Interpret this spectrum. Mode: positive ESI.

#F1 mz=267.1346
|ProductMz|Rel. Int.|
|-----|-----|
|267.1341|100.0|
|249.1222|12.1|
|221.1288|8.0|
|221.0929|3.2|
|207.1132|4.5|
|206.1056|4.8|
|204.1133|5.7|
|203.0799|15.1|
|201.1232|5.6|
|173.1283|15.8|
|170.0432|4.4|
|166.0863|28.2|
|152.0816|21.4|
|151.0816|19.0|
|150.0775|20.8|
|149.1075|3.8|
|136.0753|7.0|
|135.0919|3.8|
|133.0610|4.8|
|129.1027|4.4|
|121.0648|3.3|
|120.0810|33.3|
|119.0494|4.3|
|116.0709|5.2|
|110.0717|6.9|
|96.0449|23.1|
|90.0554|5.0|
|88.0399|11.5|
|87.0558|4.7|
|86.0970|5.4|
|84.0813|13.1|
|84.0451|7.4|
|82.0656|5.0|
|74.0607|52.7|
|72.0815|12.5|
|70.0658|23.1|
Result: [M+H]+ of C13H18N2O4; a weak lead is H-Thr-Phe-OH, CC(O)C(N)C(=O)NC(Cc1ccccc1)C(=O)O or something close to it. Likely class: Carboxylic acids and derivatives. Confidence 0.58. Observed at 5.5 min.
Ranked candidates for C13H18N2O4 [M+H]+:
- H-Thr-Phe-OH, CC(O)C(N)C(=O)NC(Cc1ccccc1)C(=O)O 0.43
- other 0.57
Fragment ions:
- 267.1341 precursor
- 221.1288 C12H17N2O2+ (CH2O2 lost)
- 221.0929 C11H13N2O3+ (C2H6O lost)
- 207.1132 C11H15N2O2+ (C2H4O2 lost)
- 201.1232 C9H17N2O3+ (C4H2O lost)
- 166.0863 C9H12NO2+ (C4H7NO2 lost)
- 149.1075 C9H13N2+ (C4H6O4 lost)
- 136.0753 C8H10NO+ (C5H9NO3 lost)
- 135.0919 C8H11N2+ (C5H8O4 lost)
- 133.0610 C4H9N2O3+ (C9H10O lost)
- 129.1027 C6H13N2O+ (C7H6O3 lost)
- 121.0648 C8H9O+ (C5H10N2O3 lost)
- 120.0810 C8H10N+ (C5H9NO4 lost)
- 119.0494 C8H7O+ (C5H12N2O3 lost)
- 116.0709 C5H10NO2+ (C8H9NO2 lost)
- 96.0449 C5H6NO+ (C8H13NO3 lost)
- 90.0554 C3H8NO2+ (C10H11NO2 lost)
- 88.0399 C3H6NO2+ (C10H13NO2 lost)
- 87.0558 C3H7N2O+ (C10H12O3 lost)
- 86.0970 C5H12N+ (C8H7NO4 lost)
- 84.0813 C5H10N+ (C8H9NO4 lost)
- 84.0451 C4H6NO+ (C9H13NO3 lost)
- 82.0656 C5H8N+ (C8H11NO4 lost)
- 74.0607 C3H8NO+ (C10H11NO3 lost)
- 72.0815 C4H10N+ (C9H9NO4 lost)
- 70.0658 C4H8N+ (C9H11NO4 lost)

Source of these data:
Source: Streptomyces cattleya
Mass spectrometer: Q Exactive
Medium: R5A
Extract: methanol
Genotype: wild type
Study: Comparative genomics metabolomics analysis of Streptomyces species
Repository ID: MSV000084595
